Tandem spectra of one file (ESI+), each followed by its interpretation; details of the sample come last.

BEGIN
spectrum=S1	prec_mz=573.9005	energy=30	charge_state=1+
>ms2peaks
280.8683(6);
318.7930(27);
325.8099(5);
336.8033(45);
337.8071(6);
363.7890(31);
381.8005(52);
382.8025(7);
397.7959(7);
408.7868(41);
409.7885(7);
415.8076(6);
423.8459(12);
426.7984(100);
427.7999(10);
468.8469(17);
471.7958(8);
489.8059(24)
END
Likely inorganic or metal-containing ion. Elutes at 3537 s.

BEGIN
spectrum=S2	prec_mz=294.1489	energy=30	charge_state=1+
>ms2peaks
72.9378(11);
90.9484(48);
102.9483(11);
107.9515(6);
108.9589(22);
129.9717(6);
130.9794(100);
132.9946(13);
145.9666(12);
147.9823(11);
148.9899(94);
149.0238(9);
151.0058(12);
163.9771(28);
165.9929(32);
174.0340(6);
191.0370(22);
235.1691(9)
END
Probably not a sample metabolite as such: iron adduct ion, FeC12H30O4+. Elutes at 3541 s.

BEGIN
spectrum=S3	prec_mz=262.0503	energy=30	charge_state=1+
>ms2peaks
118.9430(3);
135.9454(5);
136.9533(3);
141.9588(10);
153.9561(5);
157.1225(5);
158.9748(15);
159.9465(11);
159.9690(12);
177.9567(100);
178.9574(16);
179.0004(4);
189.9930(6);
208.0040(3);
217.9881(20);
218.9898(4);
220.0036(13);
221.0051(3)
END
Probably not a sample metabolite as such: iron adduct ion, FeC9H18O5+. Elutes at 3552 s.

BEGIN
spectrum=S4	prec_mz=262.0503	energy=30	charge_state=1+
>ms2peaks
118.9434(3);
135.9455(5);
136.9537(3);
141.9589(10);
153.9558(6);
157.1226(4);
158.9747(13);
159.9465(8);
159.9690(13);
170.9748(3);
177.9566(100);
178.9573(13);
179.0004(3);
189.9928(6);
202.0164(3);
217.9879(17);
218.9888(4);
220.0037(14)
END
Probably not a sample metabolite as such: iron adduct ion, FeC9H18O5+. Elutes at 3535 s.

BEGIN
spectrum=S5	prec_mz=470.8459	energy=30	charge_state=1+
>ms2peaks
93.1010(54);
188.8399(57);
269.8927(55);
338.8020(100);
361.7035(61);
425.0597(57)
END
Likely inorganic or metal-containing ion. Elutes at 3534 s.

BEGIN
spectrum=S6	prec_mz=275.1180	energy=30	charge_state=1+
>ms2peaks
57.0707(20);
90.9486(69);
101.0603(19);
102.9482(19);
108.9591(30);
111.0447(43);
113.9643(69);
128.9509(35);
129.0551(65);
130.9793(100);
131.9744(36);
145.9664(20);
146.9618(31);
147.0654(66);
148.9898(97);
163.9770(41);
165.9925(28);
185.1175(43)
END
Probably not a sample metabolite as such: iron adduct ion, FeC11H25NO3+. Elutes at 3539 s.

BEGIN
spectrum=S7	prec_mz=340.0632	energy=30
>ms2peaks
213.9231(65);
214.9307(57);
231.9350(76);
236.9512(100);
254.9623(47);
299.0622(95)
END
Likely inorganic or metal-containing ion. Elutes at 3549 s.

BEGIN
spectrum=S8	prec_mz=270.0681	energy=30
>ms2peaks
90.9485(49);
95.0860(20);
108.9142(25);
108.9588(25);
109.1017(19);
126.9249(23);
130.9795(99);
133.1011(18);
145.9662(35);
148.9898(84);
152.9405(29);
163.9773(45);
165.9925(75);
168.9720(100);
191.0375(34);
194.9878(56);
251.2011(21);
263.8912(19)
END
Formula: undetermined. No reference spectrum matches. Elutes at 3550 s.

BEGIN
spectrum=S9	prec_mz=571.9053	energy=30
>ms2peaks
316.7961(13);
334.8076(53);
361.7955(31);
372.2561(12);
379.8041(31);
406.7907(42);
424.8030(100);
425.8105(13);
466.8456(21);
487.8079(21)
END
Likely inorganic or metal-containing ion. Elutes at 3542 s.

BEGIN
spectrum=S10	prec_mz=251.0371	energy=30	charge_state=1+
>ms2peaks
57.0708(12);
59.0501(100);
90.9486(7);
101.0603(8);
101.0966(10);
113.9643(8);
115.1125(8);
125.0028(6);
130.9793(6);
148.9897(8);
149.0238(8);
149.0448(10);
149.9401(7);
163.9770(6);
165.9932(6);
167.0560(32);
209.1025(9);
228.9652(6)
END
Formula: undetermined. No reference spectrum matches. The spectrum may be mixed. Elutes at 3534 s.

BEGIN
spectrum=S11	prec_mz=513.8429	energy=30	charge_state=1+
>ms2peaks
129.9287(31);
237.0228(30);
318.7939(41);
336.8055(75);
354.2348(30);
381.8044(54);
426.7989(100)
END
Likely inorganic or metal-containing ion. Elutes at 3550 s.

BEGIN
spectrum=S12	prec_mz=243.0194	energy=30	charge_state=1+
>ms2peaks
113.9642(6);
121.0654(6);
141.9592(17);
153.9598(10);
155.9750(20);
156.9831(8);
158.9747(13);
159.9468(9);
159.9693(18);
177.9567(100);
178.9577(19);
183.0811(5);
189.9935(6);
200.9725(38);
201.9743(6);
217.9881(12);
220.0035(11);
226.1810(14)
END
Likely inorganic or metal-containing ion. Elutes at 3541 s.

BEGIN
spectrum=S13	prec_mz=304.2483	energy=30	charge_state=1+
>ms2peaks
55.0551(1);
69.0707(26) C5H9+;
70.0740(1);
71.0499(2);
111.1174(100) C8H15+;
112.1207(9);
199.1696(7) C12H23O2+;
200.1725(1)
END
Likely 2,2,4-Trimethyl-1,3-pentadienol diisobutyrate, CC(C)C(=O)OCC(C)(C)C(OC(=O)C(C)C)C(C)C (C16H30O4, [M+NH4]+). Class: Carboxylic acids and derivatives. Elutes at 3538 s.
Possible structures for C16H30O4 [M+NH4]+ (probability): 2,2,4-Trimethyl-1,3-pentadienol diisobutyrate, CC(C)C(=O)OCC(C)(C)C(OC(=O)C(C)C)C(C)C (0.87); (3-butanoyloxy-2,2,4-trimethylpentyl) butanoate, CCCC(=O)OCC(C)(C)C(OC(=O)CCC)C(C)C (0.04); not listed (0.09)

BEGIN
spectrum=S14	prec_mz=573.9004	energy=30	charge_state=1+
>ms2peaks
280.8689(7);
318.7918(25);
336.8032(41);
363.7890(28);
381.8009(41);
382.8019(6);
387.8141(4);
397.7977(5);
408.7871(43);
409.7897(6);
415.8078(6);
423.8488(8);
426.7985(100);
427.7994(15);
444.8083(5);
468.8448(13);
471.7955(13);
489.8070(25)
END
Likely inorganic or metal-containing ion. Elutes at 3553 s.

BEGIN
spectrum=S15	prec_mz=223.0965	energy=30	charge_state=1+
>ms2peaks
55.0549(3);
57.0708(5) C4H9+;
87.0448(23) C4H7O2+;
89.0605(20) C4H9O2+;
97.0081(5);
101.0967(8);
107.0709(10) C4H11O3+;
133.0864(5);
149.0236(100) C8H5O3+ (C4H10O lost);
150.0268(11);
151.0969(6);
163.0393(6) C9H7O3+ (C3H8O lost);
163.1332(4);
177.0548(26) C10H9O3+ (C2H6O lost);
178.0584(3);
200.9722(3);
207.1594(5);
209.0818(4)
END
Likely Diethyl phthalate, CCOC(=O)c1ccccc1C(=O)OCC (C12H14O4, [M+H]+). Class: Benzene and substituted derivatives. Elutes at 3532 s.
Possible structures for C12H14O4 [M+H]+ (probability): Diethyl phthalate, CCOC(=O)c1ccccc1C(=O)OCC (0.85); not listed (0.15)

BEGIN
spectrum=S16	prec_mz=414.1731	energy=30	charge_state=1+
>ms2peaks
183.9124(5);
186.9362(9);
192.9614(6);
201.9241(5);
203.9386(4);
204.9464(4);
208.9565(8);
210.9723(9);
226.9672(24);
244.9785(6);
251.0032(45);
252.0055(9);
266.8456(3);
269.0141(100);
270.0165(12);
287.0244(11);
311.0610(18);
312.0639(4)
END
Probably not a sample metabolite as such: iron adduct ion, FeC16H38O6S+. Elutes at 3548 s.

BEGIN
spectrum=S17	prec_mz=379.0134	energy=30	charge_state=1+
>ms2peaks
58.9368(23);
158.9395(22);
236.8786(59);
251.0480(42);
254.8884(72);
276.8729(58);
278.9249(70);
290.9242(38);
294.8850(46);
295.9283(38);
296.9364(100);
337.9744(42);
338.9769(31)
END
Likely inorganic or metal-containing ion. Elutes at 3537 s.

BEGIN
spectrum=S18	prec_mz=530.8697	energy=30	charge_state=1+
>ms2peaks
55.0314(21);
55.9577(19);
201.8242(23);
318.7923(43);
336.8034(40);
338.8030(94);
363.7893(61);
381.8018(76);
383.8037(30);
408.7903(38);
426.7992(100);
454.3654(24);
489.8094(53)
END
Likely inorganic or metal-containing ion. Elutes at 3548 s.

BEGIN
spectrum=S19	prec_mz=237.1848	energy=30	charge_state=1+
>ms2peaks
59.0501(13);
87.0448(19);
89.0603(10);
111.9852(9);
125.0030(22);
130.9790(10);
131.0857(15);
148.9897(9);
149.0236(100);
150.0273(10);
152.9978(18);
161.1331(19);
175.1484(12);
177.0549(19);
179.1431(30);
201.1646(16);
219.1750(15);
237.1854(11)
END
Likely formula C15H24O2 ([M+H]+, ion C15H25O2+). Much of the strong signal is not assigned to this ion. The spectrum may be mixed. Elutes at 3544 s.

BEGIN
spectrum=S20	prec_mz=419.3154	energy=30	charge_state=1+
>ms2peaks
57.0707(44) C4H9+;
71.0864(94) C5H11+;
85.1020(28) C6H13+;
118.8689(13);
137.9198(12);
148.9099(14);
149.0238(100) C8H5O3+;
221.0461(15)
END
Likely formula C26H42O4 ([M+H]+, ion C26H43O4+). Class: Benzene and substituted derivatives. Elutes at 3545 s.
Possible structures for C26H42O4 [M+H]+ (probability): Diisononyl phthalate, CC(C)CCCCCCOC(=O)c1ccccc1C(=O)OCCCCCCC(C)C (0.30); Bis(3,5,5-trimethylhexyl) phthalate, CC(CCOC(=O)c1ccccc1C(=O)OCCC(C)CC(C)(C)C)CC(C)(C)C (0.05); bis(2,4-dimethylheptyl) benzene-1,2-dicarboxylate, CCCC(C)CC(C)COC(=O)c1ccccc1C(=O)OCC(C)CC(C)CCC (0.03); not listed (0.62)

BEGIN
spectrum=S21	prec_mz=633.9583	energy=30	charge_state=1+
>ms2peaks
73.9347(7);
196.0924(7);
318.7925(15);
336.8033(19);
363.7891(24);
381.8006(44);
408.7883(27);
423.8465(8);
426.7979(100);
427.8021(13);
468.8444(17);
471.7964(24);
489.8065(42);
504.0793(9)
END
Likely inorganic or metal-containing ion. Elutes at 3537 s.

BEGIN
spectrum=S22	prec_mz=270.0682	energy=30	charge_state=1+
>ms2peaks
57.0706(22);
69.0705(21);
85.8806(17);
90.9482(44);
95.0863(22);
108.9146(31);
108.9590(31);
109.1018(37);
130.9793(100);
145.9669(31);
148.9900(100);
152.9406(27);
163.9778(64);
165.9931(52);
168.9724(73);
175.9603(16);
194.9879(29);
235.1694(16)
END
Formula: undetermined. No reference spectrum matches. Elutes at 3533 s.

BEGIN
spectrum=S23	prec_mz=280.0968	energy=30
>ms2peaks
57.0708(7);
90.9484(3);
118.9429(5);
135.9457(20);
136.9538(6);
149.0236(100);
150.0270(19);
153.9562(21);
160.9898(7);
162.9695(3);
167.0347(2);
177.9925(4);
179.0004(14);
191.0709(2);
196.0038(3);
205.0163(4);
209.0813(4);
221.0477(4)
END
Candidate ion formulas, none certain: C17H14NO3+ (score 0.24, explains 31%). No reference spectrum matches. Elutes at 3539 s.

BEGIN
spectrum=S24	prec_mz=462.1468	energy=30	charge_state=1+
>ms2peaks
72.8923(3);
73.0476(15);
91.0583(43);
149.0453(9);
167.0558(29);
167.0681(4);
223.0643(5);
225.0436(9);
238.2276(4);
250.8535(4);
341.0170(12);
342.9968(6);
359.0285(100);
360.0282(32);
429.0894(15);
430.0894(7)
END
Likely siloxane background ion. Elutes at 3552 s.

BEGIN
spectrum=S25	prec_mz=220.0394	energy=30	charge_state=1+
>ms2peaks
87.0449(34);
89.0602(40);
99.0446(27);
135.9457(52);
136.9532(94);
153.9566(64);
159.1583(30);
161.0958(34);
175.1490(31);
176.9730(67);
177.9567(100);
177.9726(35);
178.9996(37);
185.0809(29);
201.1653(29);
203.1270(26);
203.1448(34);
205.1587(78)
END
Probably not a sample metabolite as such: iron adduct ion, FeC7H16O4+. Elutes at 3537 s.

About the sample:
Study organism: Reticulitermes speratus
Instrument: Q Exactive
This injection: isolate: QF_MT552; tissue: Queen food; organism: Reticulitermes speratus
